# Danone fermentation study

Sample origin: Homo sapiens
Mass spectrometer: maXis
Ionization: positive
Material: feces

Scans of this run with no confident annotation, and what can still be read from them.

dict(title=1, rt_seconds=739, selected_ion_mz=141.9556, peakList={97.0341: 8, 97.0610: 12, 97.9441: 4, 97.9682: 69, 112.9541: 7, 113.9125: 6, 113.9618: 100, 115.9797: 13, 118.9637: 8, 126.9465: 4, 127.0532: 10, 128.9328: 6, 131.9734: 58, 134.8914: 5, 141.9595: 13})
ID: Likely inorganic or metal-containing ion.

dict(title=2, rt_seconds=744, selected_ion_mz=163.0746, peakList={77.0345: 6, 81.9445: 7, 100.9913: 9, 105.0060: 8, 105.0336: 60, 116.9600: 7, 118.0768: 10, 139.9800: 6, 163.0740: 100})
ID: Best ion formula, uncertain: C10H11O2+.
Peak formulas, by exact mass: 105.0336: C7H5O+ | 118.0768: C9H10+• | 163.0740: C10H11O2+ precursor
Candidates for C10H10O2 [M+H]+, with the chance of each: Benzoylacetone, CC(=O)CC(=O)c1ccccc1 43% | [6-(2-methoxyethenyl)cyclohexa-2,4-dien-1-ylidene]methanone, COC=CC1C=CC=CC1=C=O 4% | something else 53%

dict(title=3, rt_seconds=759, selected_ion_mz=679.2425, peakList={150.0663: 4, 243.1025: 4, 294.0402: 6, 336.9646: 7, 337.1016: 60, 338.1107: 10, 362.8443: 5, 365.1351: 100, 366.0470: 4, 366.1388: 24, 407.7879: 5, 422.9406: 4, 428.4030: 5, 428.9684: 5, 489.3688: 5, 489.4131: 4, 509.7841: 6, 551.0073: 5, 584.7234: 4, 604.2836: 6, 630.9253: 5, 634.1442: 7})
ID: Best ion formula, uncertain: C35H35N8O5S+. This scan alone may not settle the call.
Candidates for C35H34N8O5S [M+H]+, with the chance of each: [C-]#[N+]C(=Cc1cc2c(s1)-c1ccc(N(C)CCOC(=O)NCc3ccc(COc4nc(N)nc5nc[nH]c45)cc3)cc1C2(C)C)C(=O)OC 19% | COC(=O)C(C#N)=Cc1cc2c(s1)-c1ccc(N(C)CCOC(=O)NCc3ccc(COc4nc(N)nc5nc[nH]c45)cc3)cc1C2(C)C 7% | something else 74%

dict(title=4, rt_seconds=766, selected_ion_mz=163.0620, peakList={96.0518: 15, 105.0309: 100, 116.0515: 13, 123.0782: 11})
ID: Best ion formula, uncertain: C7H7N4O+. This scan alone may not settle the call.

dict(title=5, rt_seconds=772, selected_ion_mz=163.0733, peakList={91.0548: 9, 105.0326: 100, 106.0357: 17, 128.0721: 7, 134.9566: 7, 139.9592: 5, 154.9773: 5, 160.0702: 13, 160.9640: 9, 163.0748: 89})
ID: By mass alone: 91.0548 C7H7+. No confident formula. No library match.

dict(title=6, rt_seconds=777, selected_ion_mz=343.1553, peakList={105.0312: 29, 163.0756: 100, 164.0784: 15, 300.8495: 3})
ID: [M+H]+ of C20H22O5; a weak lead is Di(propylene glycol) dibenzoate, CC(COCC(C)OC(=O)c1ccccc1)OC(=O)c1ccccc1 or something close to it. This scan alone may not settle the call.
Peak formulas, by exact mass: 163.0756: C10H11O2+
Candidates for C20H22O5 [M+H]+, with the chance of each: Di(propylene glycol) dibenzoate, CC(COCC(C)OC(=O)c1ccccc1)OC(=O)c1ccccc1 43% | 2-(2-benzoyloxypropoxy)propyl benzoate, CC(COC(=O)c1ccccc1)OCC(C)OC(=O)c1ccccc1 5% | 3-(3-benzoyloxypropoxy)propyl benzoate, O=C(OCCCOCCCOC(=O)c1ccccc1)c1ccccc1 5% | 2-(1-benzoyloxypropan-2-yloxy)propyl benzoate, CC(COC(=O)c1ccccc1)OC(C)COC(=O)c1ccccc1 5% | something else 42%

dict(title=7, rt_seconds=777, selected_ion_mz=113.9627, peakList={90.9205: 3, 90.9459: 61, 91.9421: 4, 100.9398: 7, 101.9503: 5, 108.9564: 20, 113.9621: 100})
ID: Likely inorganic or metal-containing ion.

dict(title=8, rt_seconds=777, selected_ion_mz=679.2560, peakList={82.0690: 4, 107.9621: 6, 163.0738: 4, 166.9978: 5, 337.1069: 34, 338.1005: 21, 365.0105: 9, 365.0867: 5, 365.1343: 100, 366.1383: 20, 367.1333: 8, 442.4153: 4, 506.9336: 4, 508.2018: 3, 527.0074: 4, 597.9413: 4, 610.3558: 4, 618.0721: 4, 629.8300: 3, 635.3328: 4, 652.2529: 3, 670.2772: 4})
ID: Candidate ion formulas, none certain: C31H44NaO15+ 0.09; C28H43N2O17+ 0.08. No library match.

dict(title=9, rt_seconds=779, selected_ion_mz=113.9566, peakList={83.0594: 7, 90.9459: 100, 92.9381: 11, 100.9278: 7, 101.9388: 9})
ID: Likely inorganic or metal-containing ion.

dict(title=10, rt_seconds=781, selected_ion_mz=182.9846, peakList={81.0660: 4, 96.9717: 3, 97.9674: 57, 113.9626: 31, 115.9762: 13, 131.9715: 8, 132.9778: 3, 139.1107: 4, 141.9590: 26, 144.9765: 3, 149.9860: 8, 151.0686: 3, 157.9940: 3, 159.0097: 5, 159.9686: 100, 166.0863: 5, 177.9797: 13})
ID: Likely inorganic or metal-containing ion.
